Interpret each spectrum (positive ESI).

add_spectrum(spectrum="F1", precursorMz=421.2692, MZ=[95.0864, 98.9847, 100.9916, 113.0005, 115.0410, 136.9990, 155.0108, 175.1528, 183.0407, 183.1006], I=[12, 71, 5, 16, 7, 7, 100, 6, 32, 6], annotation=["C7H11+", "H4O4P+", "", "CH6O4P+", "", "C3H6O4P+", "C3H8O5P+", "", "C5H12O5P+", "C10H15O3+"])
Annotation: Tentative composition C21H42O6P+. This ion alone may not settle the call. RT = 8.1 min

add_spectrum(spectrum="F2", precursorMz=580.3597, MZ=[86.0968, 98.9845, 104.1081, 106.0494, 121.0979, 155.0081, 173.0196, 184.0732, 395.3490, 396.3457], I=[8, 13, 15, 7, 9, 11, 18, 100, 48, 7], annotation=["C5H12N+", "H4O4P+", "", "C3H8NO3+", "", "", "", "", "", "C24H46NO3+ (C4H9O6P lost)"])
Annotation: Tentatively the lipid LPS 22:1 (C28H54NO9P, [M+H]+). RT = 8.8 min

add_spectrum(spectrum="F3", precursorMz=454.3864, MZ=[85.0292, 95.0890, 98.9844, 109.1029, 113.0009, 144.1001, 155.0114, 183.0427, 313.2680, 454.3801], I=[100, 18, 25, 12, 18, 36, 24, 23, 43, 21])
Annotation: Composition C27H52NO4+; not identified further. RT = 8.1 min

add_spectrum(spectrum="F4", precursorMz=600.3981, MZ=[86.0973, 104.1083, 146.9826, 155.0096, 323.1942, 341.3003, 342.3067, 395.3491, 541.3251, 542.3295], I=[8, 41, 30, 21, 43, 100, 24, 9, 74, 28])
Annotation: Composition C30H60NNaO7P+; not identified further. RT = 8.0 min

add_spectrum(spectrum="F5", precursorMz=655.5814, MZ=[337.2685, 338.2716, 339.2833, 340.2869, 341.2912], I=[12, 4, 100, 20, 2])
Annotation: Tentative composition C38H80NaO6+. A better scan would help confirm this. Some main peaks are unassigned, so the spectrum may be mixed. RT = 8.6 min

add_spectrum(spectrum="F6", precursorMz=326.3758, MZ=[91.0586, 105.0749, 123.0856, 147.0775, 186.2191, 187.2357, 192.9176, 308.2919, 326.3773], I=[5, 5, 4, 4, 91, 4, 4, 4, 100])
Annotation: Tentatively Didecyl-dimethylammonium, CCCCCCCCCC[N+](C)(C)CCCCCCCCCC or a related isomer (C22H48N, [M]+). RT = 7.9 min

add_spectrum(spectrum="F7", precursorMz=877.5535, MZ=[155.0130, 169.0233, 183.0409, 313.2701, 314.2790, 315.2768, 373.2104, 421.2729, 495.2433, 546.3420], I=[9, 6, 100, 68, 15, 6, 6, 28, 12, 6], annotation=["", "", "C5H12O5P+", "", "", "", "", "", "", ""])
Annotation: Tentative composition C42H87O14P2+. This ion alone may not settle the call. RT = 8.2 min

add_spectrum(spectrum="F8", precursorMz=626.4130, MZ=[104.1072, 146.9821, 283.0179, 325.2709, 421.3625, 567.3396, 568.3454, 569.3440, 623.3194, 626.4163], I=[53, 28, 5, 8, 9, 100, 24, 6, 4, 19], annotation=["C5H14NO+", "C2H5NaO4P+", "", "C18H38NaO3+", "C25H50NaO3+", "C29H53NaO7P+ (C3H9N lost)", "", "", "", "C32H62NNaO7P+ precursor"])
Annotation: Tentatively the lipid LPC 24:2 (C32H62NO7P, [M+Na]+). RT = 8.3 min

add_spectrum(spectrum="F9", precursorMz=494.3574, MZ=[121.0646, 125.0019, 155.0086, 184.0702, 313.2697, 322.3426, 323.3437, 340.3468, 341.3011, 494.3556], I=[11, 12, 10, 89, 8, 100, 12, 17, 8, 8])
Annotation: Composition C25H53NO6P+; not identified further. A better scan would help confirm this. RT = 8.1 min

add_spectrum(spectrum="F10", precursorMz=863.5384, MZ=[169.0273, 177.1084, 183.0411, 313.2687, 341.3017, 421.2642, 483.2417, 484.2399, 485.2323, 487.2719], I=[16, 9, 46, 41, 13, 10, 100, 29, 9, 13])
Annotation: Tentative composition C46H81NaO11P+. This ion alone may not settle the call. Some main peaks are unassigned, so the spectrum may be mixed. RT = 8.1 min

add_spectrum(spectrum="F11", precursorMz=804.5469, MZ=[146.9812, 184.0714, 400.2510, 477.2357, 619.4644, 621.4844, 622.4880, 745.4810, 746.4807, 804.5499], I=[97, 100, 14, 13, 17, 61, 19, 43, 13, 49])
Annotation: Tentative composition C46H79NO8P+. RT = 8.2 min

add_spectrum(spectrum="F12", precursorMz=574.3813, MZ=[86.0987, 104.1079, 146.9818, 184.0730, 369.3323, 393.3327, 515.2590, 515.3083, 516.3121, 574.3817], I=[6, 77, 51, 49, 15, 14, 6, 100, 33, 19], annotation=["", "", "C2H5NaO4P+", "", "", "C23H46NaO3+ (C5H12NO4P lost)", "", "C25H49NaO7P+ (C3H9N lost)", "", "C28H58NNaO7P+ precursor"])
Annotation: Ion C28H58NNaO7P+, likely [M+Na]+ of C28H58NO7P; structure open. Class: Glycerophospholipids. RT = 7.9 min

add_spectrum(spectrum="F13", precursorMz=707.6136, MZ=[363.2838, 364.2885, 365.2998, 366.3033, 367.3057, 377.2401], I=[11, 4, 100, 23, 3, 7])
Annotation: Composition C42H84NaO6+; not identified further. A better scan would help confirm this. RT = 8.8 min

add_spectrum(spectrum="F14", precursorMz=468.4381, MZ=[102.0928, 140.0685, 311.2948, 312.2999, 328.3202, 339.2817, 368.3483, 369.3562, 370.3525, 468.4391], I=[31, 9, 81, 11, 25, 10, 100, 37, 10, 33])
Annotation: Composition C29H58NO3+; not identified further. A better scan would help confirm this. RT = 8.4 min

add_spectrum(spectrum="F15", precursorMz=843.5491, MZ=[113.0004, 169.0253, 170.0239, 183.0435, 184.0716, 187.0356, 313.2709, 409.2681, 431.2493, 432.2586], I=[6, 100, 5, 6, 6, 19, 5, 11, 11, 6], annotation=["", "", "", "C12H7O2+", "", "", "", "", "", ""])
Annotation: Tentative composition C40H86NaO12P2+. This ion alone may not settle the call. RT = 8.7 min

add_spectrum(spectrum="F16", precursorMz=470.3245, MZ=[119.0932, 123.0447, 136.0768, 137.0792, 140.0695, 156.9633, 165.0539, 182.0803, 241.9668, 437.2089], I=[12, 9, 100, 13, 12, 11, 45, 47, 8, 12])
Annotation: Low-mass fragments fit 123.0447 C7H7O2+. RT = 7.8 min

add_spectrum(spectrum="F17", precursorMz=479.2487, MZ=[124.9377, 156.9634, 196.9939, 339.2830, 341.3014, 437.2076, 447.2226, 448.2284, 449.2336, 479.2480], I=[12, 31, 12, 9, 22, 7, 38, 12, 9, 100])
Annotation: Losses from the precursor: CH4O to 447.2226. RT = 8.7 min

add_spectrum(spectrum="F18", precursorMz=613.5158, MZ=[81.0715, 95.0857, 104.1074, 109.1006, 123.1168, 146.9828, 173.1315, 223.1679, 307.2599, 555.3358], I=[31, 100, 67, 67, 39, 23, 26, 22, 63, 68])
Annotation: Composition C40H69O4+; not identified further. RT = 8.6 min

add_spectrum(spectrum="F19", precursorMz=588.3978, MZ=[104.1070, 109.1036, 133.1009, 135.0789, 146.9786, 191.1387, 383.3530, 529.3260, 530.3288, 588.3982], I=[49, 12, 11, 16, 15, 10, 22, 100, 39, 14], annotation=["C5H14NO+", "", "C10H13+", "C7H12NaO+", "", "", "C24H47O3+", "C26H51NaO7P+ (C3H9N lost)", "", "C29H60NNaO7P+ precursor"])
Annotation: Probably LPC 21:0, C29H60NO7P, as [M+Na]+. RT = 8.4 min

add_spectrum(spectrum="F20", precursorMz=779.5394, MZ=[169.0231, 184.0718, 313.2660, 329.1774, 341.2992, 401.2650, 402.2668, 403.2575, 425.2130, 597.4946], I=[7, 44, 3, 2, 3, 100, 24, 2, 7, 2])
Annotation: Tentative composition C44H77NO8P+. Class: Glycerophospholipids. What was isolated is the M+1 isotope of that ion. RT = 7.8 min

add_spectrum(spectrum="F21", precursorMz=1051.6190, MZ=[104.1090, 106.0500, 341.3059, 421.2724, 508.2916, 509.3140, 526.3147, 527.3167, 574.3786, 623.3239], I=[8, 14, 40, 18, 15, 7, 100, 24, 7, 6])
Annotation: Composition C48H97N2O18P2+; not identified further. Some main peaks are unassigned, so the spectrum may be mixed. RT = 8.0 min

add_spectrum(spectrum="F22", precursorMz=546.3510, MZ=[104.1074, 105.1115, 146.9808, 195.0066, 341.3029, 443.2484, 461.2595, 487.2782, 488.2823, 546.3526], I=[57, 11, 44, 10, 51, 12, 41, 100, 21, 11], annotation=["C5H14NO+", "", "C2H5NaO4P+", "", "C21H41O3+", "", "", "C23H45NaO7P+ (C3H9N lost)", "", "C26H54NNaO7P+ precursor"])
Annotation: Tentatively the lipid LPC 18:0 (C26H54NO7P, [M+Na]+). RT = 8.2 min

add_spectrum(spectrum="F23", precursorMz=780.5497, MZ=[146.9809, 184.0724, 403.2791, 404.2819, 453.2256, 597.4822, 598.4879, 721.4696, 722.4737, 780.5598], I=[27, 100, 53, 10, 11, 18, 6, 16, 6, 15], annotation=["C2H5NaO4P+", "", "", "", "C21H37NNaO6P+•", "", "", "", "", "C42H80NNaO8P+ precursor"])
Annotation: Tentative composition C42H80NNaO8P+. RT = 8.2 min

add_spectrum(spectrum="F24", precursorMz=780.5486, MZ=[146.9818, 184.0726, 453.2365, 575.4977, 597.4824, 598.4833, 599.4915, 721.4753, 723.4907, 780.5512], I=[44, 100, 7, 6, 17, 6, 5, 17, 6, 23], annotation=["C2H5NaO4P+", "", "C22H39NaO6P+", "", "", "", "", "C39H71NaO8P+ (C3H9N lost)", "C39H73NaO8P+ (C3H7N lost)", "C42H80NNaO8P+ precursor"])
Annotation: Tentative composition C42H80NNaO8P+. RT = 8.8 min

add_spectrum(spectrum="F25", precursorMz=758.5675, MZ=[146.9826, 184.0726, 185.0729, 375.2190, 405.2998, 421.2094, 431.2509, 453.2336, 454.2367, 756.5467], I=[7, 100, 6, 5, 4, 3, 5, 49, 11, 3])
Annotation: Ion C42H81NO8P+, likely [M+H]+ of C42H80NO8P; structure open. Class: Glycerophospholipids. RT = 8.6 min

add_spectrum(spectrum="F26", precursorMz=847.5447, MZ=[127.0160, 169.0252, 183.0403, 201.0483, 313.2717, 314.2707, 409.2680, 421.2663, 422.2704, 487.2855], I=[7, 29, 100, 10, 77, 14, 6, 23, 5, 6], annotation=["", "", "", "", "C19H37O3+", "", "", "", "", ""])
Annotation: Tentative composition C46H81NaO10P+. This ion alone may not settle the call. RT = 8.4 min

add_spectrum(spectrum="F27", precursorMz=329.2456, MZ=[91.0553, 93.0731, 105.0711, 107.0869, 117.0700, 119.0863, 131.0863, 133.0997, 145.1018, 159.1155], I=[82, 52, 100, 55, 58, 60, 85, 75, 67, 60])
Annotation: Composition C22H33O2+; not identified further. RT = 8.2 min

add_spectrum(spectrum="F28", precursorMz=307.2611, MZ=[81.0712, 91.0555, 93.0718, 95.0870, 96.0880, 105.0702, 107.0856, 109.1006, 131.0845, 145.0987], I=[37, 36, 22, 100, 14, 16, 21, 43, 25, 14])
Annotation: Composition C20H35O2+; not identified further. A better scan would help confirm this. RT = 8.6 min

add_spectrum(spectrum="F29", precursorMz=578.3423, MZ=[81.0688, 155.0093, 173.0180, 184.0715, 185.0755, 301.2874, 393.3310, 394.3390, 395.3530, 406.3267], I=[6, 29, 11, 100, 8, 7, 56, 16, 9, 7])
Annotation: Tentative composition C28H53NO9P+. A better scan would help confirm this. RT = 7.9 min

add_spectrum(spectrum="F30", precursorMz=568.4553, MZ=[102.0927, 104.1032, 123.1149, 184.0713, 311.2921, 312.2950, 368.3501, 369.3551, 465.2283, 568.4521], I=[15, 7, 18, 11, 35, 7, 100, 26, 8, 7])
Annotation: Tentative composition C33H62NO6+. A better scan would help confirm this. RT = 8.5 min

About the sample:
Sample origin: Mus musculus
Acquired on: maXis 4G
This injection: treatment: vehicle; extract: methanol-water (7:3); material: colon
Data set: Bile acids gavage experiment
Tags: bile acids, mice
